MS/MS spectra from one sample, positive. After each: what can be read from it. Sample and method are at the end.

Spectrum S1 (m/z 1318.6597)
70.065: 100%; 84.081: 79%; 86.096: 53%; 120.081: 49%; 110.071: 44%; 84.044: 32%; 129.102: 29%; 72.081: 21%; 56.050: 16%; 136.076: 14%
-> By mass alone: 136.076 C8H10NO+, 129.102 C6H13N2O+, 120.081 C8H10N+, 110.071 C5H8N3+, 86.096 C5H12N+, 84.081 C5H10N+, 84.044 C4H6NO+, 72.081 C4H10N+, 70.065 C4H8N+, 56.050 C3H6N+. No formula scored well. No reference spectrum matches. Elutes at 316 s.

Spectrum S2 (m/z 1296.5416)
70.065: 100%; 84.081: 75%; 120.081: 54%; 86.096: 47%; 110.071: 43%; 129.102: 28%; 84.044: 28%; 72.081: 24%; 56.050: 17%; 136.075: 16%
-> By mass alone: 136.075 C8H10NO+, 129.102 C6H13N2O+, 120.081 C8H10N+, 110.071 C5H8N3+, 86.096 C5H12N+, 84.081 C5H10N+, 84.044 C4H6NO+, 72.081 C4H10N+, 70.065 C4H8N+, 56.050 C3H6N+. No formula scored well. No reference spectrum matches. Elutes at 317 s.

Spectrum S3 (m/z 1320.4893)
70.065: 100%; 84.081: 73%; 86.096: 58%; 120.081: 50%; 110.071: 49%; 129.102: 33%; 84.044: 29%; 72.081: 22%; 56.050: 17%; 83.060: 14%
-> By mass alone: 129.102 C6H13N2O+, 120.081 C8H10N+, 110.071 C5H8N3+, 86.096 C5H12N+, 84.081 C5H10N+, 84.044 C4H6NO+, 83.060 C4H7N2+, 72.081 C4H10N+, 70.065 C4H8N+, 56.050 C3H6N+. No formula scored well. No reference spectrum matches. Elutes at 420 s.

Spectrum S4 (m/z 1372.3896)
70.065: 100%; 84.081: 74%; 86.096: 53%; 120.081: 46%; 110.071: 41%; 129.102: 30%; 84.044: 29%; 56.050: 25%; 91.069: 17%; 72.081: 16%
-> By mass alone: 129.102 C6H13N2O+, 120.081 C8H10N+, 110.071 C5H8N3+, 86.096 C5H12N+, 84.081 C5H10N+, 84.044 C4H6NO+, 72.081 C4H10N+, 70.065 C4H8N+, 56.050 C3H6N+. No formula scored well. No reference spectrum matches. Elutes at 382 s.

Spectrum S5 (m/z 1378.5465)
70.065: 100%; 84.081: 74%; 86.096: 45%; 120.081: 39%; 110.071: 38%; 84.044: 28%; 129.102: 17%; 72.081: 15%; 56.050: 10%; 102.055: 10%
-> By mass alone: 129.102 C6H13N2O+, 120.081 C8H10N+, 110.071 C5H8N3+, 102.055 C4H8NO2+, 86.096 C5H12N+, 84.081 C5H10N+, 84.044 C4H6NO+, 72.081 C4H10N+, 70.065 C4H8N+, 56.050 C3H6N+. No formula scored well. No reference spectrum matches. Elutes at 402 s.

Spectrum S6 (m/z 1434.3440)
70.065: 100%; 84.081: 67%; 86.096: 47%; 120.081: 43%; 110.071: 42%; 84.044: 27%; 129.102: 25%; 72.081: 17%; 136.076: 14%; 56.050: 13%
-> By mass alone: 136.076 C8H10NO+, 129.102 C6H13N2O+, 120.081 C8H10N+, 110.071 C5H8N3+, 86.096 C5H12N+, 84.081 C5H10N+, 84.044 C4H6NO+, 72.081 C4H10N+, 70.065 C4H8N+, 56.050 C3H6N+. No formula scored well. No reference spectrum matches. Elutes at 369 s.

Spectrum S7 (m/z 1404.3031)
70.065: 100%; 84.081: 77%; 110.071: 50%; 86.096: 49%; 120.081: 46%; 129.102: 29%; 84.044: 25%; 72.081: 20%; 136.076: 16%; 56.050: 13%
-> By mass alone: 136.076 C8H10NO+, 129.102 C6H13N2O+, 120.081 C8H10N+, 110.071 C5H8N3+, 86.096 C5H12N+, 84.081 C5H10N+, 84.044 C4H6NO+, 72.081 C4H10N+, 70.065 C4H8N+, 56.050 C3H6N+. No formula scored well. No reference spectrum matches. Elutes at 398 s.

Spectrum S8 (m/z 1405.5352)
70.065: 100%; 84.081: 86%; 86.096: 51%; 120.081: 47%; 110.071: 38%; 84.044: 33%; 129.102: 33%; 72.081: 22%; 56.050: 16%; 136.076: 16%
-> By mass alone: 136.076 C8H10NO+, 129.102 C6H13N2O+, 120.081 C8H10N+, 110.071 C5H8N3+, 86.096 C5H12N+, 84.081 C5H10N+, 84.044 C4H6NO+, 72.081 C4H10N+, 70.065 C4H8N+, 56.050 C3H6N+. No formula scored well. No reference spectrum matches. Elutes at 394 s.

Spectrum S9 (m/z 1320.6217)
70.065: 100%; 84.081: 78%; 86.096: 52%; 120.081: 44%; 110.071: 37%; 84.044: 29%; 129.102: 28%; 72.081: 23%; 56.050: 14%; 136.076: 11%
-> By mass alone: 136.076 C8H10NO+, 129.102 C6H13N2O+, 120.081 C8H10N+, 110.071 C5H8N3+, 86.096 C5H12N+, 84.081 C5H10N+, 84.044 C4H6NO+, 72.081 C4H10N+, 70.065 C4H8N+, 56.050 C3H6N+. No formula scored well. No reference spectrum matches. Elutes at 385 s.

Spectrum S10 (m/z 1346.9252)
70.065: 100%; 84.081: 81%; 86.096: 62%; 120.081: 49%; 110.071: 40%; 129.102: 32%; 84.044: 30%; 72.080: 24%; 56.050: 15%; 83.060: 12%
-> By mass alone: 129.102 C6H13N2O+, 120.081 C8H10N+, 110.071 C5H8N3+, 86.096 C5H12N+, 84.081 C5H10N+, 84.044 C4H6NO+, 83.060 C4H7N2+, 72.080 C4H10N+, 70.065 C4H8N+, 56.050 C3H6N+. No formula scored well. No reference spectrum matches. Elutes at 407 s.

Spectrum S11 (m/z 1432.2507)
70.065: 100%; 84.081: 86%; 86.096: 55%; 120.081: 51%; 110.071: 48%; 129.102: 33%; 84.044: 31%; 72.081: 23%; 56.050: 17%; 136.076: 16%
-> By mass alone: 136.076 C8H10NO+, 129.102 C6H13N2O+, 120.081 C8H10N+, 110.071 C5H8N3+, 86.096 C5H12N+, 84.081 C5H10N+, 84.044 C4H6NO+, 72.081 C4H10N+, 70.065 C4H8N+, 56.050 C3H6N+. No formula scored well. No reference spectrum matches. Elutes at 407 s.

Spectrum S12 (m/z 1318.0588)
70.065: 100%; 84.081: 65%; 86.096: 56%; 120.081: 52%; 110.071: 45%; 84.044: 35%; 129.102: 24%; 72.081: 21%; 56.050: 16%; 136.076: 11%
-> By mass alone: 136.076 C8H10NO+, 129.102 C6H13N2O+, 120.081 C8H10N+, 110.071 C5H8N3+, 86.096 C5H12N+, 84.081 C5H10N+, 84.044 C4H6NO+, 72.081 C4H10N+, 70.065 C4H8N+, 56.050 C3H6N+. No formula scored well. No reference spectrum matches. Elutes at 408 s.

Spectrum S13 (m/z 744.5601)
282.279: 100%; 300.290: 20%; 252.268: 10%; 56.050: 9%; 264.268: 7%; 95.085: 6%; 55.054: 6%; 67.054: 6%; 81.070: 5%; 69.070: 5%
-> Formula candidates: C41H78NO10+ (100% of fragment height). Under C41H78NO10+: main product ions: 300.290 C18H38NO2+, 282.279 C18H36NO+, 264.268 C18H34N+, 252.268 C17H34N+, 95.085 C7H11+, 81.070 C6H9+, 69.070 C5H9+, 67.054 C5H7+, 56.050 C3H6N+, 55.054 C4H7+. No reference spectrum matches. Elutes at 406 s.

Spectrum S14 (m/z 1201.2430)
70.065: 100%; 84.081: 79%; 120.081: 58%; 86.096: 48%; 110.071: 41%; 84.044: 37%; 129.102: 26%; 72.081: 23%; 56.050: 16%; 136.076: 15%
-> By mass alone: 136.076 C8H10NO+, 129.102 C6H13N2O+, 120.081 C8H10N+, 110.071 C5H8N3+, 86.096 C5H12N+, 84.081 C5H10N+, 84.044 C4H6NO+, 72.081 C4H10N+, 70.065 C4H8N+, 56.050 C3H6N+. No formula scored well. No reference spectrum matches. Elutes at 306 s.

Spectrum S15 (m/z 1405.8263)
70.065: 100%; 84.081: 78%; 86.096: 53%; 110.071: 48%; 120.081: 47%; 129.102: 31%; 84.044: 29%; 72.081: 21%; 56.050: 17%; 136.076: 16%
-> By mass alone: 136.076 C8H10NO+, 129.102 C6H13N2O+, 120.081 C8H10N+, 110.071 C5H8N3+, 86.096 C5H12N+, 84.081 C5H10N+, 84.044 C4H6NO+, 72.081 C4H10N+, 70.065 C4H8N+, 56.050 C3H6N+. No formula scored well. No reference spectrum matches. Elutes at 305 s.

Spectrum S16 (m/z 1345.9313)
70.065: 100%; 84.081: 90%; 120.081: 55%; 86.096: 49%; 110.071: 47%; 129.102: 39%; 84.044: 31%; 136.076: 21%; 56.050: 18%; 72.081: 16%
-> By mass alone: 136.076 C8H10NO+, 129.102 C6H13N2O+, 120.081 C8H10N+, 110.071 C5H8N3+, 86.096 C5H12N+, 84.081 C5H10N+, 84.044 C4H6NO+, 72.081 C4H10N+, 70.065 C4H8N+, 56.050 C3H6N+. No formula scored well. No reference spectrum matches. Elutes at 396 s.

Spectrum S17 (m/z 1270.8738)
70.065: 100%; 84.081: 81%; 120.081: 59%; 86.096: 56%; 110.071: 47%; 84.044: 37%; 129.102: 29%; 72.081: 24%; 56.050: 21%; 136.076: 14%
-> By mass alone: 136.076 C8H10NO+, 129.102 C6H13N2O+, 120.081 C8H10N+, 110.071 C5H8N3+, 86.096 C5H12N+, 84.081 C5H10N+, 84.044 C4H6NO+, 72.081 C4H10N+, 70.065 C4H8N+, 56.050 C3H6N+. No formula scored well. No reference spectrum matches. Elutes at 304 s.

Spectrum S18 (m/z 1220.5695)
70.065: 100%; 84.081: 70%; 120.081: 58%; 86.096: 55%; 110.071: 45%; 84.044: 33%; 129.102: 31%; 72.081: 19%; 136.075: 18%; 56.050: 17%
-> By mass alone: 136.075 C8H10NO+, 129.102 C6H13N2O+, 120.081 C8H10N+, 110.071 C5H8N3+, 86.096 C5H12N+, 84.081 C5H10N+, 84.044 C4H6NO+, 72.081 C4H10N+, 70.065 C4H8N+, 56.050 C3H6N+. No formula scored well. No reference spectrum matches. Elutes at 331 s.

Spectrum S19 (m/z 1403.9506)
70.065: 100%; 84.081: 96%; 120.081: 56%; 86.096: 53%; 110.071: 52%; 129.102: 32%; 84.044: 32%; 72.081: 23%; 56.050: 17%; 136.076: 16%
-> By mass alone: 136.076 C8H10NO+, 129.102 C6H13N2O+, 120.081 C8H10N+, 110.071 C5H8N3+, 86.096 C5H12N+, 84.081 C5H10N+, 84.044 C4H6NO+, 72.081 C4H10N+, 70.065 C4H8N+, 56.050 C3H6N+. No formula scored well. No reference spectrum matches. Elutes at 403 s.

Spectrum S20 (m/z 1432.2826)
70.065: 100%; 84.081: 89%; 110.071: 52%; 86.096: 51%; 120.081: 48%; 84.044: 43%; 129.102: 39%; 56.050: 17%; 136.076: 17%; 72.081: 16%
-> By mass alone: 136.076 C8H10NO+, 129.102 C6H13N2O+, 120.081 C8H10N+, 110.071 C5H8N3+, 86.096 C5H12N+, 84.081 C5H10N+, 84.044 C4H6NO+, 72.081 C4H10N+, 70.065 C4H8N+, 56.050 C3H6N+. No formula scored well. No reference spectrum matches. Elutes at 417 s.

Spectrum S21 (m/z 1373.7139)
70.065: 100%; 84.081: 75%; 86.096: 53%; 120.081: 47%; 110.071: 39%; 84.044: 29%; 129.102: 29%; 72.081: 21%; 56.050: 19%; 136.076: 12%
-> By mass alone: 129.102 C6H13N2O+, 120.081 C8H10N+, 110.071 C5H8N3+, 86.096 C5H12N+, 84.081 C5H10N+, 84.044 C4H6NO+, 72.081 C4H10N+, 70.065 C4H8N+, 56.050 C3H6N+. No formula scored well. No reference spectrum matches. Elutes at 406 s.

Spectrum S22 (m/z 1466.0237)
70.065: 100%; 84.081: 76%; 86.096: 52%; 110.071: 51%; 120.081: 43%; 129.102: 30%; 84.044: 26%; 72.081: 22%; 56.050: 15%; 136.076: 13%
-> By mass alone: 136.076 C8H10NO+, 129.102 C6H13N2O+, 120.081 C8H10N+, 110.071 C5H8N3+, 86.096 C5H12N+, 84.081 C5H10N+, 84.044 C4H6NO+, 72.081 C4H10N+, 70.065 C4H8N+, 56.050 C3H6N+. No formula scored well. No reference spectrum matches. Elutes at 310 s.

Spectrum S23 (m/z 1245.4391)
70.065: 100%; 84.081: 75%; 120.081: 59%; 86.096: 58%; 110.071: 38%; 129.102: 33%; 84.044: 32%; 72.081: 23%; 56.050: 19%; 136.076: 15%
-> By mass alone: 136.076 C8H10NO+, 129.102 C6H13N2O+, 120.081 C8H10N+, 110.071 C5H8N3+, 86.096 C5H12N+, 84.081 C5H10N+, 84.044 C4H6NO+, 72.081 C4H10N+, 70.065 C4H8N+, 56.050 C3H6N+. No formula scored well. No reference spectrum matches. Elutes at 324 s.

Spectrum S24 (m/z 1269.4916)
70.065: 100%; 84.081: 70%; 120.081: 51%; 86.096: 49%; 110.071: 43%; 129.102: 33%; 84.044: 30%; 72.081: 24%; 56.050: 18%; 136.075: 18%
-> By mass alone: 136.075 C8H10NO+, 129.102 C6H13N2O+, 120.081 C8H10N+, 110.071 C5H8N3+, 86.096 C5H12N+, 84.081 C5H10N+, 84.044 C4H6NO+, 72.081 C4H10N+, 70.065 C4H8N+, 56.050 C3H6N+. No formula scored well. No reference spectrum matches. Elutes at 338 s.

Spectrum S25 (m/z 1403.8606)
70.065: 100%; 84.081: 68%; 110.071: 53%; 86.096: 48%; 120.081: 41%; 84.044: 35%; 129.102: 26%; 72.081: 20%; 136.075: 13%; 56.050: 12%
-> By mass alone: 136.075 C8H10NO+, 129.102 C6H13N2O+, 120.081 C8H10N+, 110.071 C5H8N3+, 86.096 C5H12N+, 84.081 C5H10N+, 84.044 C4H6NO+, 72.081 C4H10N+, 70.065 C4H8N+, 56.050 C3H6N+. No formula scored well. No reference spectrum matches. Elutes at 364 s.

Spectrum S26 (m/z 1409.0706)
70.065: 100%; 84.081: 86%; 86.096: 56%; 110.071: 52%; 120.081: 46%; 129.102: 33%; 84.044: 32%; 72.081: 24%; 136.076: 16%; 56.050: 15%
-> By mass alone: 136.076 C8H10NO+, 129.102 C6H13N2O+, 120.081 C8H10N+, 110.071 C5H8N3+, 86.096 C5H12N+, 84.081 C5H10N+, 84.044 C4H6NO+, 72.081 C4H10N+, 70.065 C4H8N+, 56.050 C3H6N+. No formula scored well. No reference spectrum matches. Elutes at 304 s.

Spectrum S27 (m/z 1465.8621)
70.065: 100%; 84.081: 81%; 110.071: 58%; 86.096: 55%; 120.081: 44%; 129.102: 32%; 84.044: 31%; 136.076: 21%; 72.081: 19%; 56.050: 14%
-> By mass alone: 136.076 C8H10NO+, 129.102 C6H13N2O+, 120.081 C8H10N+, 110.071 C5H8N3+, 86.096 C5H12N+, 84.081 C5H10N+, 84.044 C4H6NO+, 72.081 C4H10N+, 70.065 C4H8N+, 56.050 C3H6N+. No formula scored well. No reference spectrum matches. Elutes at 343 s.

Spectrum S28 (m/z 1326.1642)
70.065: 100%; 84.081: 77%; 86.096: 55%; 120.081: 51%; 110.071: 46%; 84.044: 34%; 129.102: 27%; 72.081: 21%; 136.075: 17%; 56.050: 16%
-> By mass alone: 136.075 C8H10NO+, 129.102 C6H13N2O+, 120.081 C8H10N+, 110.071 C5H8N3+, 86.096 C5H12N+, 84.081 C5H10N+, 84.044 C4H6NO+, 72.081 C4H10N+, 70.065 C4H8N+, 56.050 C3H6N+. No formula scored well. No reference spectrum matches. Elutes at 313 s.

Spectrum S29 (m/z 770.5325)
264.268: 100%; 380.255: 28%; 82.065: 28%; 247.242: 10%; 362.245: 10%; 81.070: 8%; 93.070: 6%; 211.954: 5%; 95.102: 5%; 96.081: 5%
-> By mass alone: 93.070 C7H9+, 82.065 C5H8N+, 81.070 C6H9+. No formula scored well. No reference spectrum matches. Elutes at 416 s.

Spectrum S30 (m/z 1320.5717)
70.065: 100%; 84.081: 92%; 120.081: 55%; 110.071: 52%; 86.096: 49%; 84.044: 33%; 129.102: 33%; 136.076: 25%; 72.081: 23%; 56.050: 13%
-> By mass alone: 136.076 C8H10NO+, 129.102 C6H13N2O+, 120.081 C8H10N+, 110.071 C5H8N3+, 86.096 C5H12N+, 84.081 C5H10N+, 84.044 C4H6NO+, 72.081 C4H10N+, 70.065 C4H8N+, 56.050 C3H6N+. No formula scored well. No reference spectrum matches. Elutes at 420 s.

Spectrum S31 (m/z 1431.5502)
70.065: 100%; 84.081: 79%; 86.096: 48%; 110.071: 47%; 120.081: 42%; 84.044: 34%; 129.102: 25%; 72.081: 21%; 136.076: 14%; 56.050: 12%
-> By mass alone: 136.076 C8H10NO+, 129.102 C6H13N2O+, 120.081 C8H10N+, 110.071 C5H8N3+, 86.096 C5H12N+, 84.081 C5H10N+, 84.044 C4H6NO+, 72.081 C4H10N+, 70.065 C4H8N+, 56.050 C3H6N+. No formula scored well. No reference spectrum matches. Elutes at 318 s.

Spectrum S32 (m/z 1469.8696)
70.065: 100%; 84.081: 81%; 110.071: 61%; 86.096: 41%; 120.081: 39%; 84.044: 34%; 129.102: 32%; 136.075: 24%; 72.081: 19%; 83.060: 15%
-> By mass alone: 136.075 C8H10NO+, 129.102 C6H13N2O+, 120.081 C8H10N+, 110.071 C5H8N3+, 86.096 C5H12N+, 84.081 C5H10N+, 84.044 C4H6NO+, 83.060 C4H7N2+, 72.081 C4H10N+, 70.065 C4H8N+. No formula scored well. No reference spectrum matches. Elutes at 338 s.

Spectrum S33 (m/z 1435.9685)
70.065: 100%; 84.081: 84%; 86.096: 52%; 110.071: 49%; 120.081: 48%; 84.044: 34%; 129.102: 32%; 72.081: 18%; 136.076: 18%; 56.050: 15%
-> By mass alone: 136.076 C8H10NO+, 129.102 C6H13N2O+, 120.081 C8H10N+, 110.071 C5H8N3+, 86.096 C5H12N+, 84.081 C5H10N+, 84.044 C4H6NO+, 72.081 C4H10N+, 70.065 C4H8N+, 56.050 C3H6N+. No formula scored well. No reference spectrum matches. Elutes at 390 s.

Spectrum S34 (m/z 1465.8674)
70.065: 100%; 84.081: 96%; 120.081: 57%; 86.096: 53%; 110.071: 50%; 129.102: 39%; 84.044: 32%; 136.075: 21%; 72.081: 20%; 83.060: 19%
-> By mass alone: 136.075 C8H10NO+, 129.102 C6H13N2O+, 120.081 C8H10N+, 110.071 C5H8N3+, 86.096 C5H12N+, 84.081 C5H10N+, 84.044 C4H6NO+, 83.060 C4H7N2+, 72.081 C4H10N+, 70.065 C4H8N+. No formula scored well. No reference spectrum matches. Elutes at 366 s.

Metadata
Organism: Mus musculus
MS platform: Q Exactive
Preparation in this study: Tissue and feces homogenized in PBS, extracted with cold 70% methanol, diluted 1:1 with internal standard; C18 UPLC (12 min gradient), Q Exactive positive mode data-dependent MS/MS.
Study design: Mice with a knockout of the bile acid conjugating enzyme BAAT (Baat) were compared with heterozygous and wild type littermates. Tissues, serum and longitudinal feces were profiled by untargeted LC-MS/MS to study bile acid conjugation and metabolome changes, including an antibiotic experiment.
Sample metadata: genotype: Baat knockout; extract: 70% methanol; material: blood serum
Dataset: BAAT knockout mouse metabolome
MassIVE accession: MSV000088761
